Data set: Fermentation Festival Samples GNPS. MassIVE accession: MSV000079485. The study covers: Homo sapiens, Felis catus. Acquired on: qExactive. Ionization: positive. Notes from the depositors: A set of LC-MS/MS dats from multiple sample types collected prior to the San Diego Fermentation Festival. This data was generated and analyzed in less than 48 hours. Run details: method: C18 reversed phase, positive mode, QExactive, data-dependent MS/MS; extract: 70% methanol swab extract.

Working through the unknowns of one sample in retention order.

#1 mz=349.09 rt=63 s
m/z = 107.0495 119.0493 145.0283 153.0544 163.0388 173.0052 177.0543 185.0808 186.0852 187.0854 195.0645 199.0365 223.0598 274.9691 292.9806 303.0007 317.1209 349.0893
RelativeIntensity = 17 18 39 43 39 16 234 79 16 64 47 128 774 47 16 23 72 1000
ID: No confident match or formula.

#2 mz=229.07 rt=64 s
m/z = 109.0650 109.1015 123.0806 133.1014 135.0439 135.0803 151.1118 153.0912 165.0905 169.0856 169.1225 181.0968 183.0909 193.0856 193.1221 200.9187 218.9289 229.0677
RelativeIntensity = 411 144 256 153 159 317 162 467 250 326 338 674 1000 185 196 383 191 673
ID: By mass alone: 123.0806 C8H11O+, 109.0650 C7H9O+.

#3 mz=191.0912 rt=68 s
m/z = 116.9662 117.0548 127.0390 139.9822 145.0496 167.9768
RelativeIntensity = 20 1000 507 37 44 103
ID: By mass alone: 117.0548 C5H9O3+.

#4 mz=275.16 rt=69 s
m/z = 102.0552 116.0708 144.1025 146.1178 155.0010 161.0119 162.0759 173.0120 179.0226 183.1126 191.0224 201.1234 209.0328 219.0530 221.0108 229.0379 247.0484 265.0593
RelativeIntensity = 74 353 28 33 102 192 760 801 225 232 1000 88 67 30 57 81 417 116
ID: By mass alone: 116.0708 C5H10NO2+, 102.0552 C4H8NO2+.

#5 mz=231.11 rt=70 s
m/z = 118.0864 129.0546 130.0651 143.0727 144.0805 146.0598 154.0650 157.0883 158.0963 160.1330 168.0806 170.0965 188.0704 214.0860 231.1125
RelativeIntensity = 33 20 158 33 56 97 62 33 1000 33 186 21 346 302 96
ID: No annotation.

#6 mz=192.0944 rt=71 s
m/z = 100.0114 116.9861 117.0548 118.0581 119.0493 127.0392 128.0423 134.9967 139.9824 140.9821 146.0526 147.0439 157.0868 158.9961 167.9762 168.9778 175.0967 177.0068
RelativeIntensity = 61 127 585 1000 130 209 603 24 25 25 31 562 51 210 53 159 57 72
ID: Ion formula C8H15O5+; adduct and structure open. What was isolated is the M+1 isotope of that ion.

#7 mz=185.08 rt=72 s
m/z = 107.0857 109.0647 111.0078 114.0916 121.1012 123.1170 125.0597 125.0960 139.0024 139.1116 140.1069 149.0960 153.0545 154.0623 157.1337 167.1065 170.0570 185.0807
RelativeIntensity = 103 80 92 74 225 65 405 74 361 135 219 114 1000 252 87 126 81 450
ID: By mass alone: 125.0597 C7H9O2+, 111.0078 C5H3O3+, 107.0857 C8H11+.

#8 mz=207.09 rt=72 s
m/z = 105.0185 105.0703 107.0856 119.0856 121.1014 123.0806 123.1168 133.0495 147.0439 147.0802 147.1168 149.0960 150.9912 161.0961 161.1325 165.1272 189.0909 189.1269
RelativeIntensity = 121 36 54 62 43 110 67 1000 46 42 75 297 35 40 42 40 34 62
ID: Not annotated.

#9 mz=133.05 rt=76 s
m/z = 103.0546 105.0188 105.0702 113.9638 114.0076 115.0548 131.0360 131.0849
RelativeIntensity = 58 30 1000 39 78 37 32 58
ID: No annotation.

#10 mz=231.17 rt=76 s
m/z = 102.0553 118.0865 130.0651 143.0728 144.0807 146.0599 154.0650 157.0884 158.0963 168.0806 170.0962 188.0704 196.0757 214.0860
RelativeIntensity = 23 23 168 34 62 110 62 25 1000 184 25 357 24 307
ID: Not annotated.

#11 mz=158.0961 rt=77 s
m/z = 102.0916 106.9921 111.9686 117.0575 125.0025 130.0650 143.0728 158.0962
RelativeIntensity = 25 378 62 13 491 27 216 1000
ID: By mass alone: 130.0650 C9H8N+.

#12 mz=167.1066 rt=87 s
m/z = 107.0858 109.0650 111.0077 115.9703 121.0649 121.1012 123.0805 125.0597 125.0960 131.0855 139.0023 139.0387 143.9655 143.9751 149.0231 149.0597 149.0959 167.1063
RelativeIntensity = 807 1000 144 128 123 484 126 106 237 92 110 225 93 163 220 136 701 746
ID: By mass alone: 125.0597 C7H9O2+, 123.0805 C8H11O+, 121.1012 C9H13+, 121.0649 C8H9O+, 109.0650 C7H9O+, 107.0858 C8H11+.

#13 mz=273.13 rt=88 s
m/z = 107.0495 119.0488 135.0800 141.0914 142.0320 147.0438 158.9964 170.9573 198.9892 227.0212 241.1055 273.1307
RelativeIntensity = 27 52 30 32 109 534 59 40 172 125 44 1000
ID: By mass alone: 107.0495 C7H7O+.

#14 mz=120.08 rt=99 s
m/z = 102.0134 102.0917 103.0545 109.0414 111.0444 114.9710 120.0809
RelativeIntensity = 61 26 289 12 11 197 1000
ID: By mass alone: 103.0545 C8H7+.

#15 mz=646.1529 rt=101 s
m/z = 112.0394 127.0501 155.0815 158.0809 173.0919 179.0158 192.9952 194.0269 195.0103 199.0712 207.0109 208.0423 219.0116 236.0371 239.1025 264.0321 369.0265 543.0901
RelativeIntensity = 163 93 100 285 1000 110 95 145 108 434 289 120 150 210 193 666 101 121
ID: By mass alone: 173.0919 C7H13N2O3+, 155.0815 C7H11N2O2+, 127.0501 C5H7N2O2+, 112.0394 C5H6NO2+.

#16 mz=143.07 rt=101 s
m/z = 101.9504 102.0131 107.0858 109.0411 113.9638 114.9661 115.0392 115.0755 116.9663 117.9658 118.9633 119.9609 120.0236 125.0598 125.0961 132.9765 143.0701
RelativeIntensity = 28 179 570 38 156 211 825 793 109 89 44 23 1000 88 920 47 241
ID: By mass alone: 125.0598 C7H9O2+, 115.0755 C6H11O2+, 115.0392 C5H7O3+.

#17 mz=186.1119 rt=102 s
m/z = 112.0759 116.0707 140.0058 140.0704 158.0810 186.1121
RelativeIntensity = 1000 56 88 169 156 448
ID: By mass alone: 116.0707 C5H10NO2+, 112.0759 C6H10NO+.

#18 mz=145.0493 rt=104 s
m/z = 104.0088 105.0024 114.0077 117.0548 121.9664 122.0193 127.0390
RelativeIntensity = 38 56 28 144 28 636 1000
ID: By mass alone: 127.0390 C6H7O3+, 117.0548 C5H9O3+.

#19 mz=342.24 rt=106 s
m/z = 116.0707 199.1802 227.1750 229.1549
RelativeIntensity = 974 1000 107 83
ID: By mass alone: 116.0707 C5H10NO2+.

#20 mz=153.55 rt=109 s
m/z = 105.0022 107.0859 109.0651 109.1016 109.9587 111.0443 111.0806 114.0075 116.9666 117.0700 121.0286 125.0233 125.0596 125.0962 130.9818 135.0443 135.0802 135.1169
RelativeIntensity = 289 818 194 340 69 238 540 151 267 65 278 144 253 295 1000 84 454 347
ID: Unknown.

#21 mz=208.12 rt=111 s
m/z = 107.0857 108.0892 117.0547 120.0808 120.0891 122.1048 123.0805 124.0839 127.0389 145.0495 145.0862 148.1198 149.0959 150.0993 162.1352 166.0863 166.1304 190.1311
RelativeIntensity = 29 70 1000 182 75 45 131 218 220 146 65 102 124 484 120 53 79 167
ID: By mass alone: 145.0862 C7H13O3+, 117.0547 C5H9O3+.

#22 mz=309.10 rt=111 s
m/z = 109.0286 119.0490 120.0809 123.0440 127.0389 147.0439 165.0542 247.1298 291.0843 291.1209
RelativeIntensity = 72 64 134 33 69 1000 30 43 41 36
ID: By mass alone: 127.0389 C6H7O3+, 120.0809 C8H10N+, 109.0286 C6H5O2+.

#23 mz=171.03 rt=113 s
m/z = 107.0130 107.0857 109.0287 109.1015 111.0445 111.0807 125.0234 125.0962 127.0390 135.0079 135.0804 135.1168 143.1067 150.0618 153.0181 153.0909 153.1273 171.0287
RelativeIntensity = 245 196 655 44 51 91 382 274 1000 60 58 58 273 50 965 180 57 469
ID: By mass alone: 127.0390 C6H7O3+, 125.0234 C6H5O3+, 111.0445 C6H7O2+, 109.0287 C6H5O2+.

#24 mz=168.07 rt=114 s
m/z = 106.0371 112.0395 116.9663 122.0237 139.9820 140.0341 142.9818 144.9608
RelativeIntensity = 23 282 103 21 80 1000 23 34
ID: Not annotated.

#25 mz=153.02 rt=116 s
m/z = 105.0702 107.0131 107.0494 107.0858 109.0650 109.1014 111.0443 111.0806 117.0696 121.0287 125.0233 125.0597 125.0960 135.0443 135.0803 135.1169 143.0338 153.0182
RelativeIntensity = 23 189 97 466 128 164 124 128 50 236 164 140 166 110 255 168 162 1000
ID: No annotation.
